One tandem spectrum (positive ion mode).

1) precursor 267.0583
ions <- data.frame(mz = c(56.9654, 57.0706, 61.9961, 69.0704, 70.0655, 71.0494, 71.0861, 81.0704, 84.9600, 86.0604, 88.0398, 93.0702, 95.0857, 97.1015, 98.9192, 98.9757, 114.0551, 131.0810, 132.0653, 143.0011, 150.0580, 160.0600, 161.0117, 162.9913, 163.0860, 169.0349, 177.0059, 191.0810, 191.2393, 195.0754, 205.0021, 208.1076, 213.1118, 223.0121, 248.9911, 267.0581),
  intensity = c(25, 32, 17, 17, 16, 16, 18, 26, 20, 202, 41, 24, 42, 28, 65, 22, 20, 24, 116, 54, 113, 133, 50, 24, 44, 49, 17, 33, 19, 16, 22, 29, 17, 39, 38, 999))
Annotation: Likely Pseudouridine, O=c1[nH]cc(C2OC(CO)C(O)C2O)c(=O)[nH]1 (C9H12N2O6, [M+Na]+). This ion alone may not settle the call. Elutes at 1.3 min.
Fragment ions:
- 57.0706 C4H9+
- 69.0704 C5H9+ (loss of C4H3N2NaO6)
- 70.0655 C4H8N+ (loss of C5H4NNaO6)
- 71.0494 C4H7O+ (loss of C5H5N2NaO5)
- 71.0861 C5H11+ (loss of C4HN2NaO6)
- 81.0704 C6H9+ (loss of C3H3N2NaO6)
- 86.0604 C4H8NO+ (loss of C5H4NNaO5)
- 88.0398 C3H6NO2+ (loss of C6H6NNaO4)
- 93.0702 C7H9+ (loss of C2H3N2NaO6)
- 95.0857 C7H11+ (loss of C2HN2NaO6)
- 114.0551 C5H8NO2+ (loss of C4H4NNaO4)
- 131.0810 C5H11N2O2+ (loss of C4HNaO4)
- 132.0653 C5H10NO3+ (loss of C4H2NNaO3)
- 160.0600 C6H10NO4+ (loss of C3H2NNaO2)
- 267.0581 precursor

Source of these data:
Source: Homo sapiens
Study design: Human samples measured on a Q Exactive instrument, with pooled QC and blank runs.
Method: Q Exactive
Dataset: data grenoble-08-06-2020-blabla
